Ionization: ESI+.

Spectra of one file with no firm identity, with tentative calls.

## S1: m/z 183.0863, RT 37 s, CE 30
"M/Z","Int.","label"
"177.957","155",""
"159.969","225",""
"155.975","301",""
"131.974","329",""
"129.055","239","C6H9O3+ (3 H2O lost)"
"113.964","325",""
"111.044","262","C6H7O2+ (H8O4 lost)"
"103.039","78","C4H7O3+ (C2H8O3 lost)"
"99.044","148","C5H7O2+ (CH8O4 lost)"
"87.045","152","C4H7O2+ (C2H8O4 lost)"
"85.029","293","C4H5O2+ (C2H10O4 lost)"
"83.050","395","C5H7O+"
"81.034","87","C5H5O+"
"72.938","169",""
"69.034","1000","C4H5O+"
"61.029","137","C2H5O2+"
"57.034","149","C3H5O+"
"55.055","81","C4H7+"
-> Likely Mannitol, OCC(O)C(O)C(O)C(O)CO or a close isomer (C6H14O6, [M+H]+). (p = 0.79).
Chance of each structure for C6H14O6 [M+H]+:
0.79 Mannitol, OCC(O)C(O)C(O)C(O)CO
0.21 other

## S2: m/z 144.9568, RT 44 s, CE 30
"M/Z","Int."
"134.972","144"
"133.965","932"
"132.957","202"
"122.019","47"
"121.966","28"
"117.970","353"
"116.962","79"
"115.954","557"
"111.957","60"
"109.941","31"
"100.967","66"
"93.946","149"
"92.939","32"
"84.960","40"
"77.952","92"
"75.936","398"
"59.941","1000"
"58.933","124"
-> Likely inorganic or metal-containing ion. (p = 0.80)

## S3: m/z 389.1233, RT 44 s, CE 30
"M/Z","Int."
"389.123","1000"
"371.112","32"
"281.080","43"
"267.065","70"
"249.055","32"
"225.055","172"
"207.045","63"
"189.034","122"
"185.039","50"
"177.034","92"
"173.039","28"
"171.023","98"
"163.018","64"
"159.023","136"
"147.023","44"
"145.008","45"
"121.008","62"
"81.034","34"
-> Low-mass fragments fit 81.034 C5H5O+. No confident formula. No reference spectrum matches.

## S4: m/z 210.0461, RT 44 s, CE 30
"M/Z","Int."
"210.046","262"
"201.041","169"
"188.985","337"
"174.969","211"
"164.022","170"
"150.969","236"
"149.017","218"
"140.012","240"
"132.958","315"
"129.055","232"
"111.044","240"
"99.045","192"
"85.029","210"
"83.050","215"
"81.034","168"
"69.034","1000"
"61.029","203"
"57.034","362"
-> No confident formula. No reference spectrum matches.

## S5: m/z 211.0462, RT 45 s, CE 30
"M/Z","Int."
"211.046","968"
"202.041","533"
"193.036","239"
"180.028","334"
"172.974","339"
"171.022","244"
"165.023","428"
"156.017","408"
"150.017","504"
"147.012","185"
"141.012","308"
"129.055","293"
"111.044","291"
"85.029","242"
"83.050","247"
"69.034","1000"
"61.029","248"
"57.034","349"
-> Mass differences fit H2O to 193.036. Low-mass fragments fit 129.055 C6H9O3+. No confident formula. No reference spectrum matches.

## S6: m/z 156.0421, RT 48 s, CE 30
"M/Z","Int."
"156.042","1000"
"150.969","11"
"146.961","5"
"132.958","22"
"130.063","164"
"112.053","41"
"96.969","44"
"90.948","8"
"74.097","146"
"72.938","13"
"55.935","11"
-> Mass differences fit CO2 to 112.053, C3H9N to 96.969. No confident formula. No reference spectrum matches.

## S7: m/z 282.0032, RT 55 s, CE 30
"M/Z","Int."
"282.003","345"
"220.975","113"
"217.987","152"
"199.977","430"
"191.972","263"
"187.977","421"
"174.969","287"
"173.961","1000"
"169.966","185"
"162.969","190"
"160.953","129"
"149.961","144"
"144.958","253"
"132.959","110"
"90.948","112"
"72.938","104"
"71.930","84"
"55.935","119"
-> Likely inorganic or metal-containing ion. (p = 0.80)

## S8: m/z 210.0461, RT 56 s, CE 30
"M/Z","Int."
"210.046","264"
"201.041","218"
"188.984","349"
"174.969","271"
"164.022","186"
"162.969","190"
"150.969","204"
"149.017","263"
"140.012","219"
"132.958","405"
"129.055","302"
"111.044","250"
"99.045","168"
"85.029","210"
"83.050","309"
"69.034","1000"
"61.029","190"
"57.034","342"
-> No confident formula. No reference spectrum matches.

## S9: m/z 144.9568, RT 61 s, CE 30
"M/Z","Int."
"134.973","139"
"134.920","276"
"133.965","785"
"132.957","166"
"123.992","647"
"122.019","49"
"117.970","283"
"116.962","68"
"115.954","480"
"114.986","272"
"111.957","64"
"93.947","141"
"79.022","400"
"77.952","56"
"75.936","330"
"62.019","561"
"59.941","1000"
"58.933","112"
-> Likely inorganic or metal-containing ion. (p = 0.65)

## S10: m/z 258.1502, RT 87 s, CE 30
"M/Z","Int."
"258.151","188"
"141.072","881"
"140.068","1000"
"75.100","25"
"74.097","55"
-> Tentative composition C10H22N2NaO4+. The selected precursor is its M+1 isotope peak. (p = 0.84)

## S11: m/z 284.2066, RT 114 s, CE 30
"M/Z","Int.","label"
"239.149","1000","C10H23O6+ (C2H7N lost)"
"238.944","191",""
"178.132","186",""
"177.112","199",""
"161.185","168",""
"133.086","197","C6H13O3+"
"132.170","245",""
"89.060","304","C4H9O2+"
-> C12H30NO6+; most likely C12H26O6 as [M+NH4]+. No structure assigned. Class: Organooxygen compounds. This scan alone may not settle the call. (p = 0.86).
Chance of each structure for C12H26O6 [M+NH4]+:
0.49 3,6,9,12,15-Pentaoxaheptadecan-1-ol, CCOCCOCCOCCOCCOCCO
0.51 other

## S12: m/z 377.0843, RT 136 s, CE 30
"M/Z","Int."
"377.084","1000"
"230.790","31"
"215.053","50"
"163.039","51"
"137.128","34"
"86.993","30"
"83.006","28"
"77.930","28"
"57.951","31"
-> C16H18NaO9+; most likely C16H18O9 as [M+Na]+. No structure assigned.

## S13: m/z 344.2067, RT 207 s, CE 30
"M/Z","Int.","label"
"299.148","312",""
"260.321","103",""
"208.007","91",""
"201.798","89",""
"165.076","756","C6H13O5+"
"147.065","244","C6H11O4+"
"135.080","1000","C9H11O+"
"129.055","377","C6H9O3+"
"129.050","82",""
"113.046","80",""
"111.044","105","C6H7O2+"
"107.086","185","C8H11+"
"87.045","104","C4H7O2+"
"69.034","349","C4H5O+"
-> Tentative composition C17H30NO6+. (p = 0.64)

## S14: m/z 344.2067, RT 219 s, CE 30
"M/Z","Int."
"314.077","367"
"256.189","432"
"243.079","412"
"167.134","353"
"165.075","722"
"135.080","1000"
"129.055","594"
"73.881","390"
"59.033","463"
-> Tentative composition C17H30NO6+.

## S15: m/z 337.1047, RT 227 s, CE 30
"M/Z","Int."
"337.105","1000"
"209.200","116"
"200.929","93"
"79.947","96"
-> Ion formula C15H22KO6+; adduct and structure open. This ion alone may not settle the call.

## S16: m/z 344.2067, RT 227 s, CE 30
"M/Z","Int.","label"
"299.149","448","C15H23O6+ (C2H7N lost)"
"277.186","183",""
"275.874","183",""
"261.836","206",""
"189.134","180",""
"165.076","758","C6H13O5+"
"147.065","268","C6H11O4+"
"135.080","1000","C9H11O+"
"129.055","383","C6H9O3+"
"119.086","199","C9H11+"
"107.086","294","C8H11+"
"69.034","344","C4H5O+"
-> Tentative composition C17H30NO6+. (p = 0.64)

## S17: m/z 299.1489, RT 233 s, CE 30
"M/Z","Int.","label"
"209.205","33",""
"151.075","41","C9H11O2+"
"149.081","51","C6H13O4+"
"133.065","1000","C9H9O+"
"131.071","64","C6H11O3+"
"113.060","74","C6H9O2+"
"95.049","44","C6H7O+"
"94.861","33",""
"87.044","39",""
"77.938","36",""
"71.050","41","C4H7O+"
"67.055","83","C5H7+"
-> C15H23O6+; most likely C15H22O6 as [M+H]+. No structure assigned. Class: Benzene and substituted derivatives. (p = 0.85)

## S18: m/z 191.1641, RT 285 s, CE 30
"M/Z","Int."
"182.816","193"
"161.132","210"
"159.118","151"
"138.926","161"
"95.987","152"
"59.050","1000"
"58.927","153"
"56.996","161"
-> Tentative composition C10H23O3+.

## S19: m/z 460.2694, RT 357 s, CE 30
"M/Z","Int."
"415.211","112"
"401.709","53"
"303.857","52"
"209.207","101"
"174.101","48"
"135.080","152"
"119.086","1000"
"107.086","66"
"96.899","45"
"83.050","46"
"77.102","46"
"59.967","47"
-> Low-mass fragments fit 119.086 C9H11+, 107.086 C8H11+. No confident formula. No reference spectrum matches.

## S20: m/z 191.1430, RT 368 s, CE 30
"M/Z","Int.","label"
"191.143","1000","precursor"
"173.132","82","C13H17+ (H2O lost)"
"147.117","26","C11H15+ (C2H4O lost)"
"145.101","25","C11H13+ (C2H6O lost)"
"135.080","48","C9H11O+ (C4H8 lost)"
"133.101","101","C10H13+ (C3H6O lost)"
"131.085","42","C10H11+ (C3H8O lost)"
"121.101","38","C9H13+ (C4H6O lost)"
"107.086","58","C8H11+ (C5H8O lost)"
"99.112","20",""
"97.065","171","C6H9O+ (C7H10 lost)"
"95.086","90","C7H11+ (C6H8O lost)"
"57.950","24",""
-> C13H19O+; most likely C13H18O as [M+H]+. No structure assigned. (p = 0.87).
Chance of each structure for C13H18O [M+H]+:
0.11 4a,5,6-trimethyl-3,4,5,6-tetrahydronaphthalen-2-one, CC1C=CC2=CC(=O)CCC2(C)C1C
0.11 4a,6,6-trimethyl-4,5-dihydro-3H-naphthalen-2-one, CC1(C)C=CC2=CC(=O)CCC2(C)C1
0.78 other

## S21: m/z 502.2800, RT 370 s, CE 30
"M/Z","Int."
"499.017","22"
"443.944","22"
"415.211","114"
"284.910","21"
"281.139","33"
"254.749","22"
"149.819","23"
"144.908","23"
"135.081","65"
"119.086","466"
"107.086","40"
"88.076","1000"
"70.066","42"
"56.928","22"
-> Low-mass fragments fit 135.081 C9H11O+, 119.086 C9H11+, 88.076 C4H10NO+. Tentative formulas, best first: C28H40NO7+, score 0.41. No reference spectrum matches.

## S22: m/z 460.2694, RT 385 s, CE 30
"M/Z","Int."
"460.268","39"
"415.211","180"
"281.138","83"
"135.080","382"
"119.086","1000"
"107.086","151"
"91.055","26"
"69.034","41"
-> Tentative formulas, best first: C26H38NO6+, score 0.71. Under C26H38NO6+: fragment formulas: 135.080 C9H11O+, 119.086 C9H11+, 107.086 C8H11+, 69.034 C4H5O+. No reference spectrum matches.

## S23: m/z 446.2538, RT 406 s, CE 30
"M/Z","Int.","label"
"415.210","175",""
"386.375","113",""
"231.282","120",""
"228.811","97",""
"196.223","108",""
"193.200","104",""
"164.149","115",""
"148.174","96",""
"139.124","105",""
"135.080","345","C9H11O+"
"129.055","125","C6H9O3+"
"119.086","1000","C9H11+"
"92.043","99",""
"84.965","114",""
"58.029","107","C2H4NO+"
-> Tentative composition C25H36NO6+. (p = 0.63)

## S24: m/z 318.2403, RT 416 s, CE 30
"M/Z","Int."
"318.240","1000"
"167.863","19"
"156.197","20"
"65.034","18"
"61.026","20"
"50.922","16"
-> Ion formula C18H33NNaO2+; adduct and structure open. This ion alone may not settle the call.

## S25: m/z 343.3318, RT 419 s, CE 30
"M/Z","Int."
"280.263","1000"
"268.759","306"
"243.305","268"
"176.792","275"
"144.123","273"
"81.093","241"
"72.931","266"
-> Tentative composition C20H43N2O2+. Much of the strong signal is not assigned to this ion.
